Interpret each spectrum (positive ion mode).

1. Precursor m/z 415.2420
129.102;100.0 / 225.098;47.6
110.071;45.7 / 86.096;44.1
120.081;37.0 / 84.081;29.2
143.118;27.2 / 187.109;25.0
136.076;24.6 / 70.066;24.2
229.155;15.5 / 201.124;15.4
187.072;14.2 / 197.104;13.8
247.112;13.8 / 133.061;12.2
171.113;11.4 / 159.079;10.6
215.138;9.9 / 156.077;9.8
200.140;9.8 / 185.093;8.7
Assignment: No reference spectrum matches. Tentative formulas, best first: C20H35N2O7+ (score 0.13, explains 96%). Low-mass fragments fit 86.096 C5H12N+, 84.081 C5H10N+, 70.066 C4H8N+. Commonly read as 86.096 (leucine or isoleucine immonium), 84.081 (lysine or pipecolate immonium), 70.066 (proline immonium), though other structures fit. RT 3.7 min.

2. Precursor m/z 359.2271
183.113;100.0 = C9H15N2O2+ loss of C7H16N2O3 / 129.102;62.5 = C6H13N2O+
182.129;50.5 = C9H16N3O+ loss of C7H15NO4 / 86.096;48.3 = C5H12N+
110.071;44.0 = C5H8N3+ / 84.080;38.3 = C5H10N+
138.091;28.8 = C8H12NO+ / 84.044;27.1 = C4H6NO+
200.140;23.4 = C9H18N3O2+ loss of C7H13NO3 / 201.124;22.3
136.075;21.2 = C8H10NO+ / 102.055;21.1 = C4H8NO2+
132.102;20.8 = C6H14NO2+ / 72.081;20.4 = C4H10N+
155.118;19.6 = C8H15N2O+ / 120.081;17.3 = C8H10N+
70.065;11.6 = C4H8N+ / 101.071;10.8 = C4H9N2O+
184.117;10.0 / 156.105;8.9
129.067;8.4 = C5H9N2O2+ / 197.128;8.3 = C10H17N2O2+ loss of C6H14N2O3
Assignment: Tentatively Gln-Val-Leu, CC(C)CC(NC(=O)C(NC(=O)C(N)CCC(N)=O)C(C)C)C(=O)O or a related isomer (C16H30N4O5, [M+H]+). RT 3.7 min.
Structure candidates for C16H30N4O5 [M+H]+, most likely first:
- Gln-Val-Leu, CC(C)CC(NC(=O)C(NC(=O)C(N)CCC(N)=O)C(C)C)C(=O)O: 0.28
- Gln-Val-Ile, CCC(C)C(NC(=O)C(NC(=O)C(N)CCC(N)=O)C(C)C)C(=O)O: 0.08
- none of these: 0.64

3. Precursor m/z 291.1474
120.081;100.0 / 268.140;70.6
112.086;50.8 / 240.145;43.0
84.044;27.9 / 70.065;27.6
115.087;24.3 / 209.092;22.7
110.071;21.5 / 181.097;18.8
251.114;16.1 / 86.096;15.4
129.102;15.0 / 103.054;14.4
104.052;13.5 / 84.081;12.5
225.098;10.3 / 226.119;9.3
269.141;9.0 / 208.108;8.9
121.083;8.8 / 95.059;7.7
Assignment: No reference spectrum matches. No confident formula. Low-mass fragments fit 115.087 C5H11N2O+, 86.096 C5H12N+, 84.081 C5H10N+, 70.065 C4H8N+. Commonly read as 86.096 (leucine or isoleucine immonium), 70.065 (proline immonium), though other structures fit. RT 3.7 min.

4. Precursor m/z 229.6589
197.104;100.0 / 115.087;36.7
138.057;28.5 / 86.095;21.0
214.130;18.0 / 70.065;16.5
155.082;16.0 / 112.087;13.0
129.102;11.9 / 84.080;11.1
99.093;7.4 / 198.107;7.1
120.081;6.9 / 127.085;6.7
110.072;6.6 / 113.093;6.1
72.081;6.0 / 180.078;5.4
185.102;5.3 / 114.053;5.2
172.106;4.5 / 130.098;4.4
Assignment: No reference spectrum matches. No confident formula. RT 3.7 min.

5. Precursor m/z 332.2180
173.129;100.0 = C8H17N2O2+ loss of C7H13NO3 / 128.107;24.5 = C7H14NO+
129.103;15.9 = C6H13N2O+ / 101.071;12.3 = C4H9N2O+
72.081;9.8 = C4H10N+ / 174.132;7.9
86.096;7.4 = C5H12N+ / 84.081;5.5 = C5H10N+
74.060;5.0 = C3H8NO+ / 188.071;5.0
120.081;4.5 = C8H10N+ / 155.118;4.4 = C8H15N2O+ loss of C7H15NO4
110.096;3.8 / 146.061;3.4
201.122;3.4 / 231.171;3.0
Assignment: C15H30N3O5+; most likely C15H29N3O5 as [M+H]+. No structure assigned. Likely class: Carboxylic acids and derivatives. RT 3.7 min.
Structure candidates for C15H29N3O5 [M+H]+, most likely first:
- Thr-Val-Ile, CCC(C)C(NC(=O)C(NC(=O)C(N)C(C)O)C(C)C)C(=O)O: 0.19
- Thr-Val-Leu, CC(C)CC(NC(=O)C(NC(=O)C(N)C(C)O)C(C)C)C(=O)O: 0.17
- none of these: 0.64

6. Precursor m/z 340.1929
120.081;100.0 = C8H10N+ / 129.102;64.9 = C6H13N2O+
84.080;30.7 = C5H10N+ / 86.096;24.6 = C5H12N+
110.071;23.4 = C5H8N3+ / 166.088;15.2
136.075;15.1 = C8H10NO+ / 141.102;11.6 = C7H13N2O+ loss of C8H13N3O3
200.141;11.4 / 252.172;11.0 = C13H22N3O2+ loss of C2H4N2O2
121.085;10.4 / 156.077;10.0 = C6H10N3O2+ loss of C9H16N2O2
139.086;10.0 = C7H11N2O+ / 70.065;8.1 = C4H8N+
183.113;7.1 = C9H15N2O2+ loss of C6H11N3O2 / 155.118;7.0 = C8H15N2O+ loss of C7H11N3O3
130.104;6.9 / 84.044;6.4 = C4H6NO+
280.168;6.4 / 113.107;6.1 = C6H13N2+
102.054;6.0 = C4H8NO2+ / 170.092;6.0 = C7H12N3O2+ loss of C8H14N2O2
Assignment: Best ion formula, uncertain: C15H26N5O4+. The call may need more than this one scan. RT 3.7 min.
Structure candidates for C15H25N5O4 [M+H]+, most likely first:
- CCC(C)C(N)C(=O)NC(Cc1cnc[nH]1)C(=O)NC(C)C(=O)O: 0.21
- none of these: 0.79

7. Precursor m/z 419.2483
171.077;100.0 = C7H11N2O3+ / 161.092;83.9 = C6H13N2O3+
116.070;64.2 = C5H10NO2+ / 129.102;63.6 = C6H13N2O+
72.081;63.4 = C4H10N+ / 189.088;60.2 = C7H13N2O4+
173.128;56.4 = C8H17N2O2+ / 86.096;44.8 = C5H12N+
231.170;42.3 = C11H23N2O3+ loss of C7H12N2O4 / 110.071;38.6 = C5H8N3+
120.081;30.0 = C8H10N+ / 270.145;28.3
143.081;25.9 = C6H11N2O2+ / 132.102;22.9 = C6H14NO2+
201.123;21.9 = C9H17N2O3+ / 84.080;21.8 = C5H10N+
136.075;20.3 = C8H10NO+ / 183.113;20.2 = C9H15N2O2+
159.076;19.0 = C6H11N2O3+ / 70.065;17.5 = C4H8N+
156.078;15.8 = C11H10N+ / 143.116;15.5 = C7H15N2O+
Assignment: Tentatively CC(C)CC(NC(=O)C(NC(=O)C(NC(=O)C(N)CO)C(C)O)C(C)C)C(=O)O or a related isomer (C18H34N4O7, [M+H]+). RT 3.7 min.
Structure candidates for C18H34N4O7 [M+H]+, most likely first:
- CC(C)CC(NC(=O)C(NC(=O)C(NC(=O)C(N)CO)C(C)O)C(C)C)C(=O)O: 0.22
- CCC(C)C(NC(=O)C(NC(=O)C(NC(=O)C(N)CO)C(C)O)C(C)C)C(=O)O (in silico): 0.04
- none of these: 0.74

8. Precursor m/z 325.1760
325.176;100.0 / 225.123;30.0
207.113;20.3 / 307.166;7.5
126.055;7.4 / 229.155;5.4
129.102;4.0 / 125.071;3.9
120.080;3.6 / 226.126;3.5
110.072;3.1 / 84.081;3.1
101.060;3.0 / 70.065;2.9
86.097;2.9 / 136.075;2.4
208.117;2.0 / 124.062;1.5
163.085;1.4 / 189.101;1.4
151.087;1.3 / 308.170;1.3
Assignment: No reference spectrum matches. Tentative formulas, best first: C16H25N2O5+ (score 0.53, explains 96%). If right, neutral C16H24N2O5, [M+H]+. If C16H25N2O5+: assigned ions: 307.166 C16H23N2O4+, 229.155 C11H21N2O3+, 225.123 C11H17N2O3+, 207.113 C11H15N2O2+, 189.101 C11H13N2O+, 163.085 C9H11N2O+, 151.087 C8H11N2O+, 136.075 C8H10NO+, 129.102 C6H13N2O+, 126.055 C6H8NO2+, 125.071 C6H9N2O+, 120.080 C8H10N+, 101.060 C5H9O2+, 86.097 C5H12N+, 84.081 C5H10N+, 70.065 C4H8N+. Losses from the precursor: H2O to 307.166. RT 3.8 min.

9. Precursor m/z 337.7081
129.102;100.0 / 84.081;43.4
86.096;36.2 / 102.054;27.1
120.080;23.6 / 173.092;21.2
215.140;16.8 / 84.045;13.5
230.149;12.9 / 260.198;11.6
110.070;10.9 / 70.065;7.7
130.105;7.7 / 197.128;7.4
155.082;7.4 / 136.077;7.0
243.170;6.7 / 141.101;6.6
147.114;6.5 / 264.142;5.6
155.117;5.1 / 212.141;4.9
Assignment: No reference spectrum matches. No confident formula. Low-mass fragments fit 102.054 C4H8NO2+, 86.096 C5H12N+, 84.081 C5H10N+, 84.045 C4H6NO+, 70.065 C4H8N+. Commonly read as 86.096 (leucine or isoleucine immonium), 84.081 (lysine or pipecolate immonium), though other structures fit. RT 3.8 min.

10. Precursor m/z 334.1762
173.128;100.0 = C8H17N2O2+ loss of C9H7NO2 / 129.102;46.8 = C6H13N2O+
263.139;36.9 = C14H19N2O3+ loss of C3H5NO / 70.065;34.9 = C4H8N+
86.096;30.7 = C5H12N+ / 233.150;29.2
128.107;27.4 = C7H14NO+ / 132.102;25.3 = C6H14NO2+
110.071;25.0 = C5H8N3+ / 120.081;23.8 = C8H10N+
84.081;23.0 = C5H10N+ / 72.080;22.0 = C4H10N+
141.102;18.2 = C7H13N2O+ loss of C10H11NO3 / 74.060;16.7 = C3H8NO+
187.143;15.9 = C9H19N2O2+ loss of C8H5NO2 / 215.139;13.1 = C10H19N2O3+ loss of C7H5NO
101.071;11.9 = C4H9N2O+ / 201.122;10.7 = C9H17N2O3+ loss of C8H7NO
174.132;10.3 / 166.086;10.1 = C9H12NO2+ loss of C8H12N2O2
116.070;10.0 = C5H10NO2+ / 155.119;9.1
Assignment: Tentatively Ala-Pro-Phe, CC(N)C(=O)N1CCCC1C(=O)NC(Cc1ccccc1)C(=O)O or a related isomer (C17H23N3O4, [M+H]+). RT 3.8 min.
Structure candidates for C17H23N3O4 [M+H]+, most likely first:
- Ala-Pro-Phe, CC(N)C(=O)N1CCCC1C(=O)NC(Cc1ccccc1)C(=O)O: 0.35
- Ala-Phe-Pro, CC(N)C(=O)NC(Cc1ccccc1)C(=O)N1CCCC1C(=O)O: 0.04
- none of these: 0.61

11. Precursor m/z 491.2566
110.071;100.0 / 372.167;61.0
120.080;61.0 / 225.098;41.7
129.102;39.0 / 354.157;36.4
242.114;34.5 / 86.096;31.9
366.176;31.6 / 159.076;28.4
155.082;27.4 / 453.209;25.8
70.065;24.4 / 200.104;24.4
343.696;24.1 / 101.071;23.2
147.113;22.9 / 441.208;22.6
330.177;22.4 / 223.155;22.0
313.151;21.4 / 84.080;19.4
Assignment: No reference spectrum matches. No confident formula. Low-mass fragments fit 101.071 C4H9N2O+, 86.096 C5H12N+, 84.080 C5H10N+, 70.065 C4H8N+. Commonly read as 86.096 (leucine or isoleucine immonium), 84.080 (lysine or pipecolate immonium), 70.065 (proline immonium), though other structures fit. RT 3.8 min.

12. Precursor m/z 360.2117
243.134;100.0 = C11H19N2O4+ loss of C5H11NO2 / 201.124;84.2 = C9H17N2O3+ loss of C7H13NO3
197.129;68.0 = C10H17N2O2+ loss of C6H13NO4 / 132.102;63.7 = C6H14NO2+
86.096;57.4 = C5H12N+ / 72.081;49.3 = C4H10N+
120.081;46.5 = C8H10N+ / 129.102;44.7 = C6H13N2O+
102.054;40.9 = C4H8NO2+ / 84.080;25.7 = C5H10N+
229.118;24.8 = C10H17N2O4+ loss of C6H13NO2 / 247.112;24.6
84.043;21.8 = C4H6NO+ / 136.076;19.4 = C8H10NO+
110.072;19.2 / 244.137;15.7
70.065;15.2 = C4H8N+ / 143.118;13.3 = C7H15N2O+
156.102;12.7 = C8H14NO2+ / 185.166;10.3 = C10H21N2O+ loss of C6H9NO5
202.128;9.9 / 198.130;9.4
Assignment: Tentatively Glu-Leu-Val, CC(C)CC(NC(=O)C(N)CCC(=O)O)C(=O)NC(C(=O)O)C(C)C or a related isomer (C16H29N3O6, [M+H]+). RT 3.8 min.
Structure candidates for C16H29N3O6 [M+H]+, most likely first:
- Val-Glu-Leu, CC(C)CC(NC(=O)C(CCC(=O)O)NC(=O)C(N)C(C)C)C(=O)O: 0.11
- Glu-Leu-Val, CC(C)CC(NC(=O)C(N)CCC(=O)O)C(=O)NC(C(=O)O)C(C)C: 0.06
- Val-Glu-Ile, CCC(C)C(NC(=O)C(CCC(=O)O)NC(=O)C(N)C(C)C)C(=O)O: 0.06
- Glu-Val-Leu, CC(C)CC(NC(=O)C(NC(=O)C(N)CCC(=O)O)C(C)C)C(=O)O: 0.04
- Glu-Ile-Val, CCC(C)C(NC(=O)C(N)CCC(=O)O)C(=O)NC(C(=O)O)C(C)C: 0.03
- none of these: 0.70

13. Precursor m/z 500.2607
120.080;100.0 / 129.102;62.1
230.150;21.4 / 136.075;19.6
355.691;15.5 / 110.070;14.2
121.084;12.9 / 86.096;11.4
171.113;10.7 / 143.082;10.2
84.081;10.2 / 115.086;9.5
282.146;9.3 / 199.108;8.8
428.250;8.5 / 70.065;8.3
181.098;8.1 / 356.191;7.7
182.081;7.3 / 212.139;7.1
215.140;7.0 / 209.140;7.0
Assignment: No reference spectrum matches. No confident formula. Low-mass fragments fit 115.086 C5H11N2O+, 86.096 C5H12N+, 84.081 C5H10N+, 70.065 C4H8N+. RT 3.8 min.

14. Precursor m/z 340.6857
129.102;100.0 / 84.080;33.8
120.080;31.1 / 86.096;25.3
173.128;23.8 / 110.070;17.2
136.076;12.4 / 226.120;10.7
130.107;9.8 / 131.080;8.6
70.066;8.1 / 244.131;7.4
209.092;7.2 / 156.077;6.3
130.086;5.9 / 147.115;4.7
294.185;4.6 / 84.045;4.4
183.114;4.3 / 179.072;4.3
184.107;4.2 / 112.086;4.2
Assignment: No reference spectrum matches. No confident formula. Low-mass fragments fit 86.096 C5H12N+, 84.080 C5H10N+, 70.066 C4H8N+. Commonly read as 86.096 (leucine or isoleucine immonium), 84.080 (lysine or pipecolate immonium), though other structures fit. RT 3.8 min.

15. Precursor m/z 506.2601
217.119;100.0 = C9H17N2O4+ / 120.080;76.0 = C8H10N+
129.102;30.8 = C6H13N2O+ / 136.075;25.1 = C8H10NO+
86.096;23.5 = C5H12N+ / 201.123;15.1 = C9H17N2O3+
263.139;12.7 / 110.071;12.2 = C5H8N3+
70.066;11.8 = C4H8N+ / 218.122;11.7
84.081;10.8 = C5H10N+ / 159.077;10.1 = C6H11N2O3+
143.080;8.9 = C6H11N2O2+ / 173.129;8.5 = C8H17N2O2+
143.117;8.1 = C7H15N2O+ / 187.107;7.8 = C8H15N2O3+
102.054;7.7 = C4H8NO2+ / 215.137;7.5 = C10H19N2O3+
159.113;7.4 = C7H15N2O2+ / 72.080;7.0 = C4H10N+
243.135;7.0 / 364.183;6.8
Assignment: C24H36N5O7+; most likely C24H35N5O7 as [M+H]+. No structure assigned. RT 3.8 min.
Structure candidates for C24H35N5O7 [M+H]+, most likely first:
- CC(N)C(=O)NC(C)C(=O)NC(Cc1ccccc1)C(=O)N1CCCC1C(=O)NC(C(=O)O)C(C)O (in silico): 0.07
- CC(NC(=O)C(N)Cc1ccccc1)C(=O)NC(C)C(=O)N1CCCC1C(=O)NC(C(=O)O)C(C)O (in silico): 0.04
- none of these: 0.89

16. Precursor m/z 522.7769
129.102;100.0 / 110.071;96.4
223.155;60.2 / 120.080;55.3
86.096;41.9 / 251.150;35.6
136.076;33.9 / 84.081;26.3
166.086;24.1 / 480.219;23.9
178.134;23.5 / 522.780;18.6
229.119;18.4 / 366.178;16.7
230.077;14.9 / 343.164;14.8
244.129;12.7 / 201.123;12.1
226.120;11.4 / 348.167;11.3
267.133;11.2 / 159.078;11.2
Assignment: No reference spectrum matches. No confident formula. Low-mass fragments fit 86.096 C5H12N+, 84.081 C5H10N+. Commonly read as 86.096 (leucine or isoleucine immonium), 84.081 (lysine or pipecolate immonium), though other structures fit. RT 3.8 min.

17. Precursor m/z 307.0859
124.086;100.0 = C6H10N3+ loss of C7H5NO3S / 307.087;94.1 = C13H15N4O3S+ precursor
204.044;83.8 = C6H10N3O3S+ loss of C7H5N / 241.109;69.8 = C13H13N4O+ loss of H2O2S
123.079;69.1 = C8H11O+ loss of C5H4N4O2S / 120.044;58.0 = C7H6NO+ loss of C6H9N3O2S
129.103;49.8 / 184.006;45.8 = C7H6NO3S+ loss of C6H9N3
148.050;42.7 = C7H6N3O+ loss of C6H9NO2S / 84.082;32.5 = C5H10N+
136.038;27.6 = C7H6NO2+ loss of C6H9N3OS / 120.080;22.2 = C8H10N+ loss of C5H5N3O3S
242.111;20.2 / 86.097;19.9
93.033;18.6 = C6H5O+ / 110.072;18.5 = C5H8N3+ loss of C8H7NO3S
186.033;17.5 = C6H8N3O2S+ loss of C7H7NO / 96.067;15.1
213.116;13.8 / 122.071;13.0 = C6H8N3+ loss of C7H7NO3S
108.043;12.7 / 70.065;11.4 = C4H8N+
Assignment: [M+H]+ of C13H14N4O3S, probably Cc1cc(C)nc(NS(=O)(=O)c2ccc(NC=O)cc2)n1. Likely class: Benzene and substituted derivatives. RT 3.8 min.
Structure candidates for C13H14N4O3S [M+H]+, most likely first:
- Cc1cc(C)nc(NS(=O)(=O)c2ccc(NC=O)cc2)n1: 0.70
- none of these: 0.30

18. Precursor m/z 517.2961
129.102;100.0 = C6H13N2O+ / 157.097;68.6 = C7H13N2O2+
203.103;48.5 / 120.081;48.2 = C8H10N+
86.096;42.7 = C5H12N+ / 136.076;38.6 = C8H10NO+
159.077;34.5 = C6H11N2O3+ / 131.080;27.6 = C5H11N2O2+
228.135;27.4 / 185.165;26.7 = C10H21N2O+
173.129;26.2 = C8H17N2O2+ / 187.107;24.4 = C8H15N2O3+
110.070;21.7 = C5H8N3+ / 212.104;21.2
213.160;21.1 / 132.101;20.6 = C6H14NO2+
203.139;20.0 = C9H19N2O3+ / 201.124;19.5 = C9H17N2O3+
297.155;18.5 / 143.118;17.8 = C7H15N2O+
171.113;15.2 = C8H15N2O2+ / 315.162;14.0
Assignment: Best ion formula, uncertain: C22H41N6O8+. RT 3.8 min.

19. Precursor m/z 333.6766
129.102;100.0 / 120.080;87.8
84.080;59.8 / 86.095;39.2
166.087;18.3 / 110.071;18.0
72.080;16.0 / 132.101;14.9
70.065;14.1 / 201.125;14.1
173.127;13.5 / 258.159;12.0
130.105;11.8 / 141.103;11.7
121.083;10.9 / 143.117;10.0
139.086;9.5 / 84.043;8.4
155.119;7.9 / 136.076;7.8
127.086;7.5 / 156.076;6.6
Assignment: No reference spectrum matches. No confident formula. Low-mass fragments fit 86.095 C5H12N+, 84.080 C5H10N+, 72.080 C4H10N+, 70.065 C4H8N+. Commonly read as 86.095 (leucine or isoleucine immonium), 84.080 (lysine or pipecolate immonium), though other structures fit. RT 3.9 min.

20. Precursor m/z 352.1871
159.113;100.0 = C7H15N2O2+ loss of C10H11NO3 / 120.081;72.0 = C8H10N+
129.102;71.0 = C6H13N2O+ / 136.075;70.1 = C8H10NO+
110.071;49.1 = C5H8N3+ / 84.080;43.5 = C5H10N+
150.055;41.5 = C8H8NO2+ / 86.096;40.2 = C5H12N+
152.072;39.0 / 130.066;36.4 = C9H8N+
166.087;21.0 = C9H12NO2+ loss of C8H14N2O3 / 134.060;19.6 = C8H8NO+
114.092;19.3 = C6H12NO+ / 275.118;19.3
201.120;16.9 = C9H17N2O3+ loss of C8H9NO2 / 72.081;16.3 = C4H10N+
163.087;16.3 = C9H11N2O+ loss of C8H15NO4 / 249.104;16.0 = C16H13N2O+ loss of CH13NO4
281.129;14.4 = C17H17N2O2+ loss of H9NO3 / 225.089;14.2 = C15H13O2+ loss of C2H13N3O3
130.087;13.5 = C6H12NO2+ / 156.078;12.3
Assignment: C17H26N3O5+; most likely C17H25N3O5 as [M+H]+. No structure assigned. RT 3.9 min.

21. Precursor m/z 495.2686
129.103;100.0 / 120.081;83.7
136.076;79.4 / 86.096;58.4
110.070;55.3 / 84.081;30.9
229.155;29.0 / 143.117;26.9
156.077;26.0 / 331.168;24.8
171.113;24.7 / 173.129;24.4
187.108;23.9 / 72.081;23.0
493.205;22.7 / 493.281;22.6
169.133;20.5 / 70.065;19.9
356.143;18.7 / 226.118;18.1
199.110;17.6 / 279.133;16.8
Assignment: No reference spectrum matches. No confident formula. Low-mass fragments fit 86.096 C5H12N+, 84.081 C5H10N+, 72.081 C4H10N+, 70.065 C4H8N+. Commonly read as 86.096 (leucine or isoleucine immonium), 84.081 (lysine or pipecolate immonium), 70.065 (proline immonium), though other structures fit. RT 3.9 min.

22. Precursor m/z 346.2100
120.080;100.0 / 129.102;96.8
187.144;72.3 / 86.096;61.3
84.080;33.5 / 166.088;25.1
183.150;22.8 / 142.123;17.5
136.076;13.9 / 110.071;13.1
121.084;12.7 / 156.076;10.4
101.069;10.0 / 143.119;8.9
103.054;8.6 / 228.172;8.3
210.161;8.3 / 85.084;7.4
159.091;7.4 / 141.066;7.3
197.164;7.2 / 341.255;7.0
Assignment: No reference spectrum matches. Tentative formulas, best first: C19H28N3O3+ (score 0.24, explains 92%). Low-mass fragments fit 143.119 C7H15N2O+, 101.069 C4H9N2O+, 86.096 C5H12N+, 84.080 C5H10N+. Commonly read as 86.096 (leucine or isoleucine immonium), 84.080 (lysine or pipecolate immonium), though other structures fit. RT 3.9 min.

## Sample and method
Organism: Rattus norvegicus
Instrument: impact
Preparation in this study: Cecal contents weighed and extracted with added solvent in deep-well plate; C18 reversed-phase UHPLC, Bruker maXis Impact, positive mode LC-MS/MS.
Method: C18 reversed-phase UHPLC, positive mode, Bruker maXis Impact
Material: cecal content
Tags: GNPS, Metabolomics
Repository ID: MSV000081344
